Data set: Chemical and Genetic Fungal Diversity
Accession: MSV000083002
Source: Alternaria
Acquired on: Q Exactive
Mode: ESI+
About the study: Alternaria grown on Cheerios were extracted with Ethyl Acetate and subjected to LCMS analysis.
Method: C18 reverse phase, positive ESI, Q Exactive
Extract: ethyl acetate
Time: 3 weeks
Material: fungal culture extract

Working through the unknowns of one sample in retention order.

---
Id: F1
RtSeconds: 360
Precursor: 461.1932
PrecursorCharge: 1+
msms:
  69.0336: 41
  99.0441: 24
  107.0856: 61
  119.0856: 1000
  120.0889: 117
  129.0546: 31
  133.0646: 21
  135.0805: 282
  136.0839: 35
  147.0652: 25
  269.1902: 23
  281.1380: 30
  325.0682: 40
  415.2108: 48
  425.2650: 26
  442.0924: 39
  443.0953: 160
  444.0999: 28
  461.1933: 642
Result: Ion C26H30NaO6+, likely [M+Na]+ of C26H30O6; structure open. This scan alone may not settle the call.
Peak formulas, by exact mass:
  461.1933 precursor
  325.0682 C16H14NaO6+
  135.0805 C9H11O+
  119.0856 C9H11+
  107.0856 C8H11+
  69.0336 C4H5O+

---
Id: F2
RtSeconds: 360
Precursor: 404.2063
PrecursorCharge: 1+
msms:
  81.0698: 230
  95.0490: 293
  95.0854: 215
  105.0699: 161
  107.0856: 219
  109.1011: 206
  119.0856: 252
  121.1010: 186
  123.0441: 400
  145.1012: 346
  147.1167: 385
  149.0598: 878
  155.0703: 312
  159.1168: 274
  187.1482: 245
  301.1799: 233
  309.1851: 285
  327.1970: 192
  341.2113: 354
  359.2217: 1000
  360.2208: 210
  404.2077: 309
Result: Ion formula probably C22H30NO6+.
Peak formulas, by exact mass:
  404.2077 precursor
  309.1851 C21H25O2+
  301.1799 C19H25O3+
  187.1482 C14H19+
  159.1168 C12H15+
  155.0703 C8H11O3+
  149.0598 C9H9O2+
  147.1167 C11H15+
  145.1012 C11H13+
  123.0441 C7H7O2+
  121.1010 C9H13+
  119.0856 C9H11+
  109.1011 C8H13+
  107.0856 C8H11+
  105.0699 C8H9+
  95.0854 C7H11+
  95.0490 C6H7O+
  81.0698 C6H9+

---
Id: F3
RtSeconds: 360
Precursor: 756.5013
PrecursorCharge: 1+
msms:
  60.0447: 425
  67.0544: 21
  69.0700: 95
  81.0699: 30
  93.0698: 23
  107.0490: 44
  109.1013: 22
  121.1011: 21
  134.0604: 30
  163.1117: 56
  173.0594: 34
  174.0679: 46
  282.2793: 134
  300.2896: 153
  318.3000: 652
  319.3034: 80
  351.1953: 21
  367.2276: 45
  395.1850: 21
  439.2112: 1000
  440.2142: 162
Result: By mass alone: 163.1117 C11H15O+, 69.0700 C5H9+, 60.0447 C2H6NO+.

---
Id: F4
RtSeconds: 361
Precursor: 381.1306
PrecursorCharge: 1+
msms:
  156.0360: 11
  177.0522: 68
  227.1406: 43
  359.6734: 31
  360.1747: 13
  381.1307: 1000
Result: Ion C20H22NaO6+, likely [M+Na]+ of C20H22O6; structure open.

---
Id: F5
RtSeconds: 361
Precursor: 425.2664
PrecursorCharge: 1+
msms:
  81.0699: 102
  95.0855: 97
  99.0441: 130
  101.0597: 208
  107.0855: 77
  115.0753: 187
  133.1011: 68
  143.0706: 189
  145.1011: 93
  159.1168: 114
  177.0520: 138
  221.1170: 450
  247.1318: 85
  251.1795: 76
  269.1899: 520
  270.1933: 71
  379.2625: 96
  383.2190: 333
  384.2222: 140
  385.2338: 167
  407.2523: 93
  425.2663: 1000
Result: Ion C25H38NaO4+, likely [M+Na]+ of C25H38O4; structure open. This scan alone may not settle the call.
Peak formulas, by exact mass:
  425.2663 precursor
  385.2338 C22H34NaO4+
  383.2190 C22H32NaO4+
  269.1899 C19H25O+
  251.1795 C19H23+
  247.1318 C15H19O3+
  221.1170 C13H17O3+
  177.0520 C8H10NaO3+
  159.1168 C12H15+
  145.1011 C11H13+
  143.0706 C7H11O3+
  133.1011 C10H13+
  115.0753 C6H11O2+
  107.0855 C8H11+
  101.0597 C5H9O2+
  99.0441 C5H7O2+
  95.0855 C7H11+
  81.0699 C6H9+
Candidates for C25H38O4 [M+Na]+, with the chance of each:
  Oxprenoate, CCCC1CC2=CC(=O)CCC2(C)C2CCC3(C)C(CCC3(O)CCC(=O)O)C12 0.16
  CC(C)=CC1CC(C)C2(CCC3(C)CC4C5C(=CCC32)COC5(O)CC4(C)O)O1 0.09
  Drophiobolin A, CC1=CC(=O)C2C(C=O)=CCC3C(C)(CCC3(O)C(C)CCCC(C)(C)O)CC12 0.06
  CC(C)=CC1CC(C)C2(CCC3(C)CC4C5C(=CCC32)C(O)OC5CC4(C)O)O1 0.05
  something else 0.64

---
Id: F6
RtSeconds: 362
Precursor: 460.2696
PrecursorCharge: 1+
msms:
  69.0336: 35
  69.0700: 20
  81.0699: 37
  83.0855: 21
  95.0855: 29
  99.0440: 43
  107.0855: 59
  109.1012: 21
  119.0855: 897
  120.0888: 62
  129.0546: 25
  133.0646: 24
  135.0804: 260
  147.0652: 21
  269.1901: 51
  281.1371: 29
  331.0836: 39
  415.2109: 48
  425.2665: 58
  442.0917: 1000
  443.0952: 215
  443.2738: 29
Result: Ion formula probably C26H38NO6+. This scan alone may not settle the call.

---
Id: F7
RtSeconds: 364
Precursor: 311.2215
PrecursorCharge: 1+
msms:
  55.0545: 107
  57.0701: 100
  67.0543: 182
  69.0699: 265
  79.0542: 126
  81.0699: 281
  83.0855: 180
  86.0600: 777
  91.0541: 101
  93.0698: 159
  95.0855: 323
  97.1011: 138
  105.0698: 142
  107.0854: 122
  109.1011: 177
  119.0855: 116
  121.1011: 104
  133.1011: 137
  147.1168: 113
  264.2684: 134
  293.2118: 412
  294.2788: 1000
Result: The ion is C18H31O4+.
Peak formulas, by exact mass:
  293.2118 C18H29O3+
  147.1168 C11H15+
  133.1011 C10H13+
  121.1011 C9H13+
  119.0855 C9H11+
  109.1011 C8H13+
  107.0854 C8H11+
  105.0698 C8H9+
  97.1011 C7H13+
  95.0855 C7H11+
  93.0698 C7H9+
  91.0541 C7H7+
  83.0855 C6H11+
  81.0699 C6H9+
  79.0542 C6H7+
  69.0699 C5H9+
  67.0543 C5H7+
  57.0701 C4H9+
  55.0545 C4H7+

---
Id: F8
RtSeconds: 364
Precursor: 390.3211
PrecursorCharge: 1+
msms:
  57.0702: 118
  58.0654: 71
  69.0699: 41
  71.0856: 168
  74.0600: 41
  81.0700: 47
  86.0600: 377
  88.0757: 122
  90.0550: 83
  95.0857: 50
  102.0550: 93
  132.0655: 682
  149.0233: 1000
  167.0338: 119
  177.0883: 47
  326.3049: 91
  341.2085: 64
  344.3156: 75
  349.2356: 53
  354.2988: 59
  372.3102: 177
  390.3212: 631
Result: Ion C21H44NO5+, likely [M+H]+ of C21H43NO5; structure open.
Peak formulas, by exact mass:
  390.3212 precursor
  372.3102 C21H42NO4+
  344.3156 C20H42NO3+
  326.3049 C20H40NO2+
  132.0655 C5H10NO3+
  102.0550 C4H8NO2+
  95.0857 C7H11+
  90.0550 C3H8NO2+
  88.0757 C4H10NO+
  86.0600 C4H8NO+
  81.0700 C6H9+
  74.0600 C3H8NO+
  71.0856 C5H11+
  69.0699 C5H9+
  58.0654 C3H8N+
  57.0702 C4H9+

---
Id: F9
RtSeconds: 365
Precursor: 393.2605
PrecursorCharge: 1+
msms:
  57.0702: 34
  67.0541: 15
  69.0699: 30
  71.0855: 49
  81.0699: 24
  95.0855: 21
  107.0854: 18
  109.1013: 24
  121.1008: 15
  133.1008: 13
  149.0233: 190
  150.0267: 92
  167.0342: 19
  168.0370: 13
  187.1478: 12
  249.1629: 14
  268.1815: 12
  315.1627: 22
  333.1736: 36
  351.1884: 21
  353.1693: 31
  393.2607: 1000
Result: Ion formula probably C21H38NaO5+. This scan alone may not settle the call.

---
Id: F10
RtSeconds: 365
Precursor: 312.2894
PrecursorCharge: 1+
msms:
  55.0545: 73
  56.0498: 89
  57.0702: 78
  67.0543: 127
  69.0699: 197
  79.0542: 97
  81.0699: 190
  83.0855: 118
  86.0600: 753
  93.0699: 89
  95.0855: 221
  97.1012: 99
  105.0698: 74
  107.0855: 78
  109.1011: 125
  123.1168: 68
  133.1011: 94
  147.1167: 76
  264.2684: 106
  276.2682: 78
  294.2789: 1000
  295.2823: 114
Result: Tentatively the lipid SPB 19:2;O2 (C19H37NO2, [M+H]+).
Peak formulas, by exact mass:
  294.2789 C19H36NO+
  276.2682 C19H34N+
  264.2684 C18H34N+
  147.1167 C11H15+
  133.1011 C10H13+
  123.1168 C9H15+
  109.1011 C8H13+
  107.0855 C8H11+
  105.0698 C8H9+
  97.1012 C7H13+
  95.0855 C7H11+
  93.0699 C7H9+
  86.0600 C4H8NO+
  83.0855 C6H11+
  81.0699 C6H9+
  79.0542 C6H7+
  69.0699 C5H9+
  67.0543 C5H7+
  57.0702 C4H9+
  56.0498 C3H6N+
  55.0545 C4H7+

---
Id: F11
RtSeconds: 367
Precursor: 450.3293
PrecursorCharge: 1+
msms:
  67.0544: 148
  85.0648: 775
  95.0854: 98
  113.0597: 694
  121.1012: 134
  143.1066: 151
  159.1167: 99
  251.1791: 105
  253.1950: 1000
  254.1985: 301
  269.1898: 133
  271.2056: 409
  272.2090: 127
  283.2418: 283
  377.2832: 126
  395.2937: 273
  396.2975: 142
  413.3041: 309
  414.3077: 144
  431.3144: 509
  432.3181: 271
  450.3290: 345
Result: Ion formula probably C27H45O5+. The selected precursor is its M+1 isotope peak.

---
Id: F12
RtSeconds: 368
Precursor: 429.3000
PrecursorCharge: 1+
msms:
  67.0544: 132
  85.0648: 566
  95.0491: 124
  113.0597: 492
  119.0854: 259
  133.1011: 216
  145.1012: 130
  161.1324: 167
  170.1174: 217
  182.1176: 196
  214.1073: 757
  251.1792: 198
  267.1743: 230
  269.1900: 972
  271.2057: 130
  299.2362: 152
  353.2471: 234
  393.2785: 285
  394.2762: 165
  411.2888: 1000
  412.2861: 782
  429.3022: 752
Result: Ion C27H41O4+, likely [M+H]+ of C27H40O4; structure open. Likely class: Steroids and steroid derivatives.
Peak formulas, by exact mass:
  429.3022 precursor
  411.2888 C27H39O3+
  393.2785 C27H37O2+
  353.2471 C24H33O2+
  299.2362 C21H31O+
  271.2057 C19H27O+
  269.1900 C19H25O+
  267.1743 C19H23O+
  251.1792 C19H23+
  161.1324 C12H17+
  145.1012 C11H13+
  133.1011 C10H13+
  119.0854 C9H11+
  113.0597 C6H9O2+
  95.0491 C6H7O+
  85.0648 C5H9O+
  67.0544 C5H7+

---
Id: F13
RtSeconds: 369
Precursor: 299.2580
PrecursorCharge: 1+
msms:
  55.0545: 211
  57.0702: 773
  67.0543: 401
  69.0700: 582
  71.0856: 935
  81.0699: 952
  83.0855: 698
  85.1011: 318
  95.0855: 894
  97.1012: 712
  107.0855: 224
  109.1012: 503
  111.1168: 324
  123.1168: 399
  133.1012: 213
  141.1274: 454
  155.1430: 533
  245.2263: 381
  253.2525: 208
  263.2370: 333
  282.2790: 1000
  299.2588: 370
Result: Ion C18H35O3+, likely [M+H]+ of C18H34O3; structure open.
Peak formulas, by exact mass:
  299.2588 precursor
  263.2370 C18H31O+
  253.2525 C17H33O+
  245.2263 C18H29+
  155.1430 C10H19O+
  141.1274 C9H17O+
  133.1012 C10H13+
  123.1168 C9H15+
  111.1168 C8H15+
  109.1012 C8H13+
  107.0855 C8H11+
  97.1012 C7H13+
  95.0855 C7H11+
  85.1011 C6H13+
  83.0855 C6H11+
  81.0699 C6H9+
  71.0856 C5H11+
  69.0700 C5H9+
  67.0543 C5H7+
  57.0702 C4H9+
  55.0545 C4H7+
Candidates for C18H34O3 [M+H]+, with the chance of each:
  9-Oxooctadecanoic acid, CCCCCCCCCC(=O)CCCCCCCC(=O)O 0.46
  10-Oxooctadecanoic acid, CCCCCCCCC(=O)CCCCCCCCC(=O)O 0.05
  FA 18:1+1O, CCCCCCCCC1OC1CCCCCCCC(=O)O 0.04
  something else 0.45

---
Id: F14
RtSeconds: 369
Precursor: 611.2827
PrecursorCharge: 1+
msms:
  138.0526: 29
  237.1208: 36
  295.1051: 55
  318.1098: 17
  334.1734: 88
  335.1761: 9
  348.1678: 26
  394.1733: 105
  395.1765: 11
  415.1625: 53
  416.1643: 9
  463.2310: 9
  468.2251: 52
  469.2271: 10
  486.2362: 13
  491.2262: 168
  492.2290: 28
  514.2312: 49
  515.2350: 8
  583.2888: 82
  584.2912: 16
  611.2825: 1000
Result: Ion formula probably C33H40N4NaO6+.
Peak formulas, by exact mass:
  611.2825 precursor
  583.2888 C32H40N4NaO5+
  514.2312 C28H33N3NaO5+
  491.2262 C25H32N4NaO5+
  486.2362 C27H33N3NaO4+
  468.2251 C27H31N3NaO3+
  463.2310 C24H32N4NaO4+
  415.1625 C23H24N2NaO4+
  394.1733 C20H25N3NaO4+
  348.1678 C19H23N3NaO2+
  334.1734 C15H25N3NaO4+
  318.1098 C18H17NNaO3+
  295.1051 C15H16N2NaO3+
  237.1208 C10H18N2NaO3+
  138.0526 C5H9NNaO2+
Candidates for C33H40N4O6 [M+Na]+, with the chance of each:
  CC(C)C1NC(=O)C2CCCN2C(=O)C(Cc2ccccc2)NC(=O)C(Cc2ccccc2)OC(=O)C2CCCN2C1=O (in silico) 0.13
  something else 0.87

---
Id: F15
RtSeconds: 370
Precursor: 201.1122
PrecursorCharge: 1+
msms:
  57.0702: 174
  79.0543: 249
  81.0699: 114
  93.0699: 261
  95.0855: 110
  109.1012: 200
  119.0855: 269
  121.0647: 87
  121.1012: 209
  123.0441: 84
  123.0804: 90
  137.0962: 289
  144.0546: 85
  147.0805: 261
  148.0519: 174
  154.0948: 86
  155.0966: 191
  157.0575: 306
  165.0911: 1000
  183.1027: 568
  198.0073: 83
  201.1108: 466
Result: Ion C10H17O4+, likely [M+H]+ of C10H16O4; structure open.
Peak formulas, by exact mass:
  201.1108 precursor
  165.0911 C10H13O2+
  147.0805 C10H11O+
  137.0962 C9H13O+
  123.0804 C8H11O+
  123.0441 C7H7O2+
  121.1012 C9H13+
  121.0647 C8H9O+
  119.0855 C9H11+
  109.1012 C8H13+
  95.0855 C7H11+
  93.0699 C7H9+
  81.0699 C6H9+
  79.0543 C6H7+
  57.0702 C4H9+
